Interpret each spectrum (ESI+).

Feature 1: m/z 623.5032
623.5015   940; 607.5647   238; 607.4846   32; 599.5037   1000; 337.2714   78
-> Reads as inorganic or metal-containing ion. Retention 8.9 min.

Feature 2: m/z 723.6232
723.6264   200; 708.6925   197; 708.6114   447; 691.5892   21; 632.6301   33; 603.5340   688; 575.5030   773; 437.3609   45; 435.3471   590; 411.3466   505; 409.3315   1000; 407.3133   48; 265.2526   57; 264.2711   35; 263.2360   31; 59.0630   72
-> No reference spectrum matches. Formula candidates: C43H83N2O6+ (79% of fragment height). Retention 8.9 min.

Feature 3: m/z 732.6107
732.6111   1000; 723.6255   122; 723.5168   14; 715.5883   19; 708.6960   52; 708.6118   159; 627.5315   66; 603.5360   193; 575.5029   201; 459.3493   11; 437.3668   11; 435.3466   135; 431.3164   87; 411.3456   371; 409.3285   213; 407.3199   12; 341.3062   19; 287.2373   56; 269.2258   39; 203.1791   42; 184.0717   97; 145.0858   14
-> Ion formula probably C45H82NO6+. Retention 8.9 min.
Peak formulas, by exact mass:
203.1791 = C15H23+
269.2258 = C20H29+
287.2373 = C20H31O+
341.3062 = C21H41O3+
411.3456 = C25H47O4+
431.3164 = C27H43O4+
435.3466 = C27H47O4+
575.5029 = C37H67O4+
603.5360 = C39H71O4+
627.5315 = C41H71O4+
715.5883 = C45H79O6+ (NH3 lost)
732.6111 = C45H82NO6+ precursor

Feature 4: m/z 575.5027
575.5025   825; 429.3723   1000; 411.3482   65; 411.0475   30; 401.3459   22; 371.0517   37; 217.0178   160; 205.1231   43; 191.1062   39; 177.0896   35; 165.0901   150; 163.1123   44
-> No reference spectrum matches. Formula candidates: C37H67O4+ (56% of fragment height). The first would be C37H66O4 as [M+H]+. Assuming C37H67O4+: peaks explained: 429.3723 C29H49O2+, 411.3482 C25H47O4+, 205.1231 C13H17O2+, 165.0901 C10H13O2+, 163.1123 C11H15O+. Retention 8.9 min.

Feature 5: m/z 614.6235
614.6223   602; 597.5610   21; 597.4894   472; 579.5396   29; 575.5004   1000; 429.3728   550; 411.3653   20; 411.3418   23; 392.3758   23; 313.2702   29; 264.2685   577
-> Ion formula probably C42H80NO+. Another ion of the same compound would help confirm this. Much of the strong signal is not assigned to this ion. Retention 8.9 min.

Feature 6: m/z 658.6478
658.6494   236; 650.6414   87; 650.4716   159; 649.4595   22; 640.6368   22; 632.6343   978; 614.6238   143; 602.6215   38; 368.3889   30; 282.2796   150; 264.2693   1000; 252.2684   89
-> Ion formula probably C44H84NO2+. This scan alone may not settle the call. Retention 8.9 min.
Peak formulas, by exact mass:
252.2684 = C17H34N+
264.2693 = C18H34N+
282.2796 = C18H36NO+
614.6238 = C42H80NO+ (C2H4O lost)
632.6343 = C42H82NO2+ (C2H2 lost)
658.6494 = C44H84NO2+ precursor

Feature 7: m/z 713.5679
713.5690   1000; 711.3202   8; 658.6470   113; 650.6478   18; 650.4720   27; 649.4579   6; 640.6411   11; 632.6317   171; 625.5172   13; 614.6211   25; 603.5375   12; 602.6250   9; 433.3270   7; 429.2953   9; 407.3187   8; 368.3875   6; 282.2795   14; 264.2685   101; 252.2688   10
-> Ion formula C43H78NaO6+; adduct and structure open. Another ion of the same compound would help confirm this. Retention 8.9 min.

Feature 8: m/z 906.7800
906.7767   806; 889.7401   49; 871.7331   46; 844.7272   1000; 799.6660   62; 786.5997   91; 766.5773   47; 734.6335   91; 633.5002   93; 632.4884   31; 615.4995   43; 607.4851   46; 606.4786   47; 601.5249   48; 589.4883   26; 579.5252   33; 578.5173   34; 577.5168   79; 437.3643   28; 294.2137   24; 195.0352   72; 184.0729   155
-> Ion formula probably C55H104NO8+. This scan alone may not settle the call. Much of the strong signal is not assigned to this ion. Retention 8.9 min.

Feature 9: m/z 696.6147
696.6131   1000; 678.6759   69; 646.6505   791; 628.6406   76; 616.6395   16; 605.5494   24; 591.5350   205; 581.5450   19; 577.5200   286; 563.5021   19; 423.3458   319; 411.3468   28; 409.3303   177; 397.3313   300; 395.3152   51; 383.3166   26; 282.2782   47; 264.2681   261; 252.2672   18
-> Ion formula probably C42H82NO6+. Likely class: Glycerolipids. Retention 9.0 min.
Peak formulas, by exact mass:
264.2681 = C18H34N+
282.2782 = C18H36NO+
395.3152 = C24H43O4+
397.3313 = C24H45O4+
409.3303 = C25H45O4+
423.3458 = C26H47O4+
577.5200 = C37H69O4+
591.5350 = C38H71O4+
696.6131 = C42H82NO6+ precursor

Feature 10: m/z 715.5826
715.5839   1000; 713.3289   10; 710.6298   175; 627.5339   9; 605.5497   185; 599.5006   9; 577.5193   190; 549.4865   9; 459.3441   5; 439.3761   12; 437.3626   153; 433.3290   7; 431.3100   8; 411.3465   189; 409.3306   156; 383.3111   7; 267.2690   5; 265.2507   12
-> C43H80NaO6+; most likely C43H80O6 as [M+Na]+. No structure assigned. Retention 9.2 min.
Peak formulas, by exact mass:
265.2507 = C16H34NaO+
599.5006 = C37H68NaO4+
715.5839 = C43H80NaO6+ precursor

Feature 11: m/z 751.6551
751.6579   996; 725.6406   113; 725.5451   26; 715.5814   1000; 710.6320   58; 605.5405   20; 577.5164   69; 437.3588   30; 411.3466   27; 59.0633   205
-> Ion formula C45H87N2O6+; adduct and structure open. Another ion of the same compound would help confirm this. Much of the strong signal is not assigned to this ion. Retention 9.2 min.

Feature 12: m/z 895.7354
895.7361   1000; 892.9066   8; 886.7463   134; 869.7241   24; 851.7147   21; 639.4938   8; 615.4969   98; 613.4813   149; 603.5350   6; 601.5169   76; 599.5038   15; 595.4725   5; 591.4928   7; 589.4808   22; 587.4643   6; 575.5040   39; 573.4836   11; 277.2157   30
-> Ion formula probably C57H99O7+. This scan alone may not settle the call. Retention 9.2 min.
Candidates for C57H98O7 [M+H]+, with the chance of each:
CCCCCCCC=CCC=CCCCCCCCCCCCC(=O)OCC1OC(OC2CCC3(C)C(=CCC4C3CCC3(C)C(C(C)CCCC(C)C)CCC43)C2)C(O)C(O)C1O, p=0.10
CCCCCCCCC=CCCCCCCCC(=O)OCCCCCCC(CCCCCCOC(=O)CCCCCCCC=CCCCCCCCC)OC(=O)Oc1ccc(C)cc1, p=0.06
CCCCCCCCC=CCCCCCCCCCCCC(=O)OCC1OC(OC2CCC3(C)C(=CCC4C3CCC3(C)C(C(C)C=CC(CC)C(C)C)CCC43)C2)C(O)C(O)C1O, p=0.03
something else, p=0.81
Peak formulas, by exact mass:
277.2157 = C18H29O2+
575.5040 = C37H67O4+
589.4808 = C37H65O5+
599.5038 = C39H67O4+
601.5169 = C39H69O4+
603.5350 = C39H71O4+
613.4813 = C39H65O5+
615.4969 = C39H67O5+
851.7147 = C55H95O6+ (C2H4O lost)
869.7241 = C55H97O7+ (C2H2 lost)
895.7361 = C57H99O7+ precursor

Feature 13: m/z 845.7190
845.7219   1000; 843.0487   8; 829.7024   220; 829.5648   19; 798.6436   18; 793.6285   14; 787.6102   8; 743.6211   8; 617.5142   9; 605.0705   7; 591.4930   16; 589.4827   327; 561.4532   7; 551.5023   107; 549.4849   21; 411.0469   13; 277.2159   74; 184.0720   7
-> Ion formula probably C53H97O7+. Retention 9.4 min.
Peak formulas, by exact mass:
277.2159 = C18H29O2+
549.4849 = C35H65O4+
551.5023 = C35H67O4+
589.4827 = C37H65O5+
845.7219 = C53H97O7+ precursor

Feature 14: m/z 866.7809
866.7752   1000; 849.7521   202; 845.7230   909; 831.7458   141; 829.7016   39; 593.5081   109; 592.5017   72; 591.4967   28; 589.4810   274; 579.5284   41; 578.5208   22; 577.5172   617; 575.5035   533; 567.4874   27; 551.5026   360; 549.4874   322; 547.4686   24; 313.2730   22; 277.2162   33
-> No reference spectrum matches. Formula: undetermined. Losses from the precursor: NH3 to 849.7521, H2O + NH3 to 831.7458. Retention 9.4 min.

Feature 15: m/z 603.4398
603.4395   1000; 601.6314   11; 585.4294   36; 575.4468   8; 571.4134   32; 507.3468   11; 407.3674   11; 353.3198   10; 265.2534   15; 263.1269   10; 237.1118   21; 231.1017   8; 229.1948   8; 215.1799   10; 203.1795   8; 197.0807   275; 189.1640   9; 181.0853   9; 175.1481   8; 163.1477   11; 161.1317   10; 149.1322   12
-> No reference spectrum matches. Formula candidates: C40H59O4+ (96% of fragment height); C35H59N2O6+ (93% of fragment height). The first would be C40H58O4 as [M+H]+. Assuming C40H59O4+: fragment formulas: 585.4294 C40H57O3+, 571.4134 C39H55O3+, 507.3468 C33H47O4+, 265.2534 C18H33O+, 237.1118 C13H17O4+, 197.0807 C10H13O4+, 149.1322 C11H17+. Losses from the precursor: H2O to 585.4294, CH4O to 571.4134. Retention 9.4 min.

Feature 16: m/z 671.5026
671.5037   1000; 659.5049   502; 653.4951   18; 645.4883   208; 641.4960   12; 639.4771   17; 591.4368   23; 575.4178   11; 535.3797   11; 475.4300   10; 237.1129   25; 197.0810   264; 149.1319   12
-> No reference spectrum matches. Formula candidates: C45H67O4+ (85% of fragment height). The first would be C45H66O4 as [M+H]+. Assuming C45H67O4+: assigned ions: 645.4883 C43H65O4+, 237.1129 C13H17O4+, 197.0810 C10H13O4+. Retention 9.5 min.

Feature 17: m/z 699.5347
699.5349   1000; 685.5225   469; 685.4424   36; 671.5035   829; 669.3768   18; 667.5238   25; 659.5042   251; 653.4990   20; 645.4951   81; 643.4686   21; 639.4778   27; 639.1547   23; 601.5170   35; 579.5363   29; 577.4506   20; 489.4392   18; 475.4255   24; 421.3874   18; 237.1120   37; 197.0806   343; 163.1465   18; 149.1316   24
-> Reads as inorganic or metal-containing ion. This scan alone may not settle the call. Retention 9.5 min.

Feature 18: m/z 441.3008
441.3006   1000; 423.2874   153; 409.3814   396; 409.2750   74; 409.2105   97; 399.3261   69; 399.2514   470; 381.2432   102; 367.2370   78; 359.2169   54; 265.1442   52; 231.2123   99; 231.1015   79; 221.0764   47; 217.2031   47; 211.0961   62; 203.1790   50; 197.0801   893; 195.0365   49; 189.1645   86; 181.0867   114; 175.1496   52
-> Ion formula probably C28H41O4+. This scan alone may not settle the call. Retention 9.5 min.
Peak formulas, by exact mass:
181.0867 = C10H13O3+
189.1645 = C14H21+
197.0801 = C10H13O4+
203.1790 = C15H23+
211.0961 = C11H15O4+
231.1015 = C14H15O3+
265.1442 = C15H21O4+
381.2432 = C25H33O3+ (C3H8O lost)
399.2514 = C25H35O4+ (C3H6 lost)
409.2750 = C27H37O3+ (CH4O lost)
423.2874 = C28H39O3+ (H2O lost)
441.3006 = C28H41O4+ precursor

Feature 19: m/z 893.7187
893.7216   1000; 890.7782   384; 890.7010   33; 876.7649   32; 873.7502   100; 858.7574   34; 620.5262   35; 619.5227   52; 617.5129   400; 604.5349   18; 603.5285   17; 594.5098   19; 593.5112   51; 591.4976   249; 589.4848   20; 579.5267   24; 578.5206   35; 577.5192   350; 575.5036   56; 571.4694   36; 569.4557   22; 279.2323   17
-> Ion formula probably C55H98NaO7+. Retention 9.5 min.
Peak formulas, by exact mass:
279.2323 = C18H31O2+
589.4848 = C37H65O5+
893.7216 = C55H98NaO7+ precursor

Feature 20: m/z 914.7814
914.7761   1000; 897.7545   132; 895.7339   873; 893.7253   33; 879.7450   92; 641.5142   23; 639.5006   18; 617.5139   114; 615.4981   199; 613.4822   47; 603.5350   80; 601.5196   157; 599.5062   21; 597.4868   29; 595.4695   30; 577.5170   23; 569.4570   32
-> Ion formula C57H104NO7+; adduct and structure open. Retention 9.5 min.

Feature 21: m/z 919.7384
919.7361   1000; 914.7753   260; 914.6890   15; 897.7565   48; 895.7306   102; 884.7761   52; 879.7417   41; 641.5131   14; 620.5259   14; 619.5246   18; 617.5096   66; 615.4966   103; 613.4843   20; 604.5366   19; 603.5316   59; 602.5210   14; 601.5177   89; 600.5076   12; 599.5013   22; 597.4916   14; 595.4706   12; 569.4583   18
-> Ion formula probably C57H100NaO7+. Another ion of the same compound would help confirm this. Retention 9.5 min.

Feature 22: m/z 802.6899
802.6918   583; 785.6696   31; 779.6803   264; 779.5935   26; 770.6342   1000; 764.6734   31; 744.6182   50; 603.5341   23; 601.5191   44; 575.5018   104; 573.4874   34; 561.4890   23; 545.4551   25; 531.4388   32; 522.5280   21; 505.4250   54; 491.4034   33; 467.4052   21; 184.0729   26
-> Ion formula probably C50H92NO6+. Retention 9.5 min.

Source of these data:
Organism: Rattus norvegicus
Study design: Rats received bilateral rotator cuff tears of the supraspinatus muscle. Muscle lipidomes were profiled at 0, 10, 30 and 60 days after surgery to follow changes over time.
Preparation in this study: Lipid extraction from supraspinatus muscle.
Material: supraspinatus muscle
Setting: left shoulder
Time: 30 days after surgery
Health: rotator cuff tear
Data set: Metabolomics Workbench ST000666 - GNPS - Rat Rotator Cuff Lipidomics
Keywords: Metabolomics Workbench, ST000666, MS analysis
